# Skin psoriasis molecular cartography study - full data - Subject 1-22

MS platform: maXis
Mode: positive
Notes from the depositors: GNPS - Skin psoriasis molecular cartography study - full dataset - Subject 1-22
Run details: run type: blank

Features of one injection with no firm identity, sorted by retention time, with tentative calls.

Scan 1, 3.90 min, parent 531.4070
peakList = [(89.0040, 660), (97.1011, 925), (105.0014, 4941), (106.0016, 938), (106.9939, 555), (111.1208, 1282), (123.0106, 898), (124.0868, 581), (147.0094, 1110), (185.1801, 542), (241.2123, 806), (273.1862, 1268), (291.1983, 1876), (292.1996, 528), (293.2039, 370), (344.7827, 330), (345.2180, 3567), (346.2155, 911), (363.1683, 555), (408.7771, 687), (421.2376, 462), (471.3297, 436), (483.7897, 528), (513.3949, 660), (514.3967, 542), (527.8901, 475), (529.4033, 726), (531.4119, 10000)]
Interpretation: Neutral losses: H2O to 513.3949. [M+H]+ of C30H58O5S; a weak lead is CCCCCCCCCCCCOC(=O)CCSCCC(=O)OCCCCCCC(O)CCCCC or something close to it.

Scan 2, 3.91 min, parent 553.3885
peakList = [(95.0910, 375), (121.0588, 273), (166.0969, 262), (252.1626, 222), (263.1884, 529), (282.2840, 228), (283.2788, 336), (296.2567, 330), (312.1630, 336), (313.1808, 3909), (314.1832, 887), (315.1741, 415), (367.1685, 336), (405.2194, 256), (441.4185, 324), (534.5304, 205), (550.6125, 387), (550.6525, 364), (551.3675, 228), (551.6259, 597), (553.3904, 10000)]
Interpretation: [M+Na]+ of C30H58O5S; a weak lead is CCCCCCCCCCCCOC(=O)CCSCCC(=O)OCCCCCCC(O)CCCCC or something close to it. This ion alone may not settle the call.

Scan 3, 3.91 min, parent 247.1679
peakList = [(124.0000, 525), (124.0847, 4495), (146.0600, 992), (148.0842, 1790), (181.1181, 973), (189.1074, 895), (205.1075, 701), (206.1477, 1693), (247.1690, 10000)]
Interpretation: Ion formula probably C16H23O2+. This scan alone may not settle the call.

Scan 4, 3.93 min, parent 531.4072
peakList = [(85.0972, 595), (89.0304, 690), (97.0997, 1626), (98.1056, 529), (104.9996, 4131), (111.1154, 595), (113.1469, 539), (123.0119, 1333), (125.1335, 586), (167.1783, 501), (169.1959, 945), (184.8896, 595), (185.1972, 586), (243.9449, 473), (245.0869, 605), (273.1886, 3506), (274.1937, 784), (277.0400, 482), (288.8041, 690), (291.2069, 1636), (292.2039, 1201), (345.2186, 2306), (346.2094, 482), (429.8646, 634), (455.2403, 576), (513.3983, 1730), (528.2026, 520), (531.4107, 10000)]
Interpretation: Neutral losses: H2O to 513.3983. [M+H]+ of C30H58O5S; probably CCCCCCCCCCCCOC(=O)CCSCCC(=O)OCCCCCCC(O)CCCCC or a near isomer.

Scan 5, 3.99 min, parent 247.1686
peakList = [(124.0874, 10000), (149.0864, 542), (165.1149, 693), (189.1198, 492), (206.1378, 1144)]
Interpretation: The ion at 124.0874 would be the monomer if this is a proton-bound dimer. Ranked ion formulas (unconfirmed): C16H23O2+, score 0.51; C11H24ClN4+, score 0.09. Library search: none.

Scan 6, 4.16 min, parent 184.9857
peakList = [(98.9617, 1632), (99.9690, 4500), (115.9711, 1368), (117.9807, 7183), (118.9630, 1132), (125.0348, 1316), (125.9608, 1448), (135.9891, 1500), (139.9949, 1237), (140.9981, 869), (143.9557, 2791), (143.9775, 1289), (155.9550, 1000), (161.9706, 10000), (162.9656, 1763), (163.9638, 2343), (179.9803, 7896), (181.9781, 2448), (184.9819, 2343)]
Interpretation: Likely inorganic or metal-containing ion.

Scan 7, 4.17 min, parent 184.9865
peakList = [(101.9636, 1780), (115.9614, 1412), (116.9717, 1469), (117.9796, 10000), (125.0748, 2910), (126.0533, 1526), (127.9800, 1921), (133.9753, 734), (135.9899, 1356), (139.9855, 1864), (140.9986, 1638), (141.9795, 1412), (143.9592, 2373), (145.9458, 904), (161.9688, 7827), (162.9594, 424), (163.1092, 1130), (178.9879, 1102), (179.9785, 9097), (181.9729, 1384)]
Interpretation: Likely inorganic or metal-containing ion.

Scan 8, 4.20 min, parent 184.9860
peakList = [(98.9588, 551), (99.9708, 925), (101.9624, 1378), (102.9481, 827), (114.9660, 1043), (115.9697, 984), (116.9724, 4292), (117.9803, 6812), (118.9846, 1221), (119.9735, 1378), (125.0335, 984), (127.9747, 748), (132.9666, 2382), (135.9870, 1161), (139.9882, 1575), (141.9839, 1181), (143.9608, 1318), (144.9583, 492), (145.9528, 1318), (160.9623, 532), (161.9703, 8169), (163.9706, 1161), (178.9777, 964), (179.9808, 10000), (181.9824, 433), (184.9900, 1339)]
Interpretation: Likely inorganic or metal-containing ion.

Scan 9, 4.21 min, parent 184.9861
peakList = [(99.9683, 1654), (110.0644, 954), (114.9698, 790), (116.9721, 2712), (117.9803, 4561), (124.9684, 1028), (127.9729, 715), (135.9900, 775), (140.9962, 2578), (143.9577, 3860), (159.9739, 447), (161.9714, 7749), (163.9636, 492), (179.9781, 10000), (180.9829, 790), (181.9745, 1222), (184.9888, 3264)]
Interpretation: Likely inorganic or metal-containing ion.

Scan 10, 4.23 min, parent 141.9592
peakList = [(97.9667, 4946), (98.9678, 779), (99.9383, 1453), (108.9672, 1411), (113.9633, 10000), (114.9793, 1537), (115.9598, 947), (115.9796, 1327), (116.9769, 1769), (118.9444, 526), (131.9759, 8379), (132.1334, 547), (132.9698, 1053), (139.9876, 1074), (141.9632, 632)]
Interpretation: Likely inorganic or metal-containing ion.

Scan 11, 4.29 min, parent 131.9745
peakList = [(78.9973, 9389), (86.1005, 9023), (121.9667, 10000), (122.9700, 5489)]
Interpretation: Likely inorganic or metal-containing ion. This scan alone may not settle the call.

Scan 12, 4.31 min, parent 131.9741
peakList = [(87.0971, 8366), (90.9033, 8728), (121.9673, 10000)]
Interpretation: Likely inorganic or metal-containing ion. This scan alone may not settle the call.

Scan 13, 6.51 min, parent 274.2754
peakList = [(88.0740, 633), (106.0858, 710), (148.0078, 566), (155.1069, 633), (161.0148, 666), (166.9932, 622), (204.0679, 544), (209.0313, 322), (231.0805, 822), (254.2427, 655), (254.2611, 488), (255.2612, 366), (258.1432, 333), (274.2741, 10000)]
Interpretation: Ion formula probably C16H36NO2+.

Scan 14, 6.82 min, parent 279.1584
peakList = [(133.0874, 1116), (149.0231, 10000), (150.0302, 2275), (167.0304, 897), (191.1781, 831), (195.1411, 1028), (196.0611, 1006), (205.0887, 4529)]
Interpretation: Ion C16H23O4+, likely [M+H]+ of C16H22O4; structure open. Likely class: Benzene and substituted derivatives. This scan alone may not settle the call.

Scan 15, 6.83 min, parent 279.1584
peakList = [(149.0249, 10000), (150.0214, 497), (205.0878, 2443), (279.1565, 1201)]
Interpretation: Ion formula C16H23O4+; adduct and structure open. This scan alone may not settle the call. Much of the strong signal is not assigned to this ion.

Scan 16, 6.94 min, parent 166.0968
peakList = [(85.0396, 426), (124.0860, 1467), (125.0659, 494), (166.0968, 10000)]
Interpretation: Neutral losses: C2H2O to 124.0860. Ion C8H12N3O+, likely [M+H]+ of C8H11N3O; structure open. This scan alone may not settle the call.

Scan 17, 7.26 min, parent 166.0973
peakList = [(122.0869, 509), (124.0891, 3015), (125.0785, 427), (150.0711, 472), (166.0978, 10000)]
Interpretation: Ion formula probably C8H12N3O+. This scan alone may not settle the call.

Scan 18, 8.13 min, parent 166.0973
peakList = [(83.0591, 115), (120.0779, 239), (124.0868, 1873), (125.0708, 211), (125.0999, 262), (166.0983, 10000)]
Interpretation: Neutral losses: C2H2O to 124.0868. Peaks explained: 125.0708 C6H9N2O+, 124.0868 C6H10N3+, 83.0591 C4H7N2+. Ion C8H12N3O+, likely [M+H]+ of C8H11N3O; structure open.

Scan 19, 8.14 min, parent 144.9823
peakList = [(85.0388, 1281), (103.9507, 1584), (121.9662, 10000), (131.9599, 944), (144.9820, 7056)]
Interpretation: Ion formula probably C5H2N2NaS+. This scan alone may not settle the call. Much of the strong signal is not assigned to this ion.
